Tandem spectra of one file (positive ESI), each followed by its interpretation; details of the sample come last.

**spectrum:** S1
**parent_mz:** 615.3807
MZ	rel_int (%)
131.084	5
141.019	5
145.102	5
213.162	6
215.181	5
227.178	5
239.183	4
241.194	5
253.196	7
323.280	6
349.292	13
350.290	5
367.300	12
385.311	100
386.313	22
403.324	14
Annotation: Ion C32H55O11+, likely [M+H]+ of C32H54O11; structure open. This scan alone may not settle the call. tR 4.7 min.

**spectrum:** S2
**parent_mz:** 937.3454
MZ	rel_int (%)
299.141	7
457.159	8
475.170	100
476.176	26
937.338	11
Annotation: [M+H]+ of C45H52N4O18; a weak lead is Bilirubin diglucuronide, C=CC1=C(C)C(=Cc2[nH]c(Cc3[nH]c(C=C4NC(=O)C(C)=C4C=C)c(C)c3CCC(=O)OC3OC(C(=O)O)C(O)C(O)C3O)c(CCC(=O)OC3OC(C(=O)O)C(O)C(O)C3O)c2C)NC1=O or something close to it. Class: Tetrapyrroles and derivatives. tR 4.8 min.
Chance of each structure for C45H52N4O18 [M+H]+: Bilirubin diglucuronide, C=CC1=C(C)C(=Cc2[nH]c(Cc3[nH]c(C=C4NC(=O)C(C)=C4C=C)c(C)c3CCC(=O)OC3OC(C(=O)O)C(O)C(O)C3O)c(CCC(=O)OC3OC(C(=O)O)C(O)C(O)C3O)c2C)NC1=O (0.32); something else (0.68)

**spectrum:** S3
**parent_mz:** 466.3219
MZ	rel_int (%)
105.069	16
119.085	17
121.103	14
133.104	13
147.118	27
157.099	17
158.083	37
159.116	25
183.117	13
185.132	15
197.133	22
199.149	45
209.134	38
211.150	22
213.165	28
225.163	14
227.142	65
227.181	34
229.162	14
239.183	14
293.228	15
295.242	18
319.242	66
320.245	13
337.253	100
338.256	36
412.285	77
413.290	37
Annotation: Precursor loses 3 H2O to 412.285. Peaks explained: 412.285 C26H38NO3+, 319.242 C24H31+, 227.181 C17H23+, 227.142 C16H19O+, 209.134 C16H17+, 199.149 C15H19+. Likely glycocholic acid, CC(CCC(=O)NCC(=O)O)C1CCC2C3C(O)CC4CC(O)CCC4(C)C3CC(O)C12C (C26H43NO6, [M+H]+). tR 4.8 min.
Chance of each structure for C26H43NO6 [M+H]+: glycocholic acid, CC(CCC(=O)NCC(=O)O)C1CCC2C3C(O)CC4CC(O)CCC4(C)C3CC(O)C12C (0.83); something else (0.17)

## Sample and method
Source: Homo sapiens
MS platform: maXis
Preparation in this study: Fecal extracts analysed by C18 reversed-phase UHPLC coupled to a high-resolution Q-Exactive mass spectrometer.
Run details: clinical group: Crohn's disease; material: feces
Study: IBD Severity Part 2 Human Samples
Tags: Human, IBD, Fecal, Serum
MassIVE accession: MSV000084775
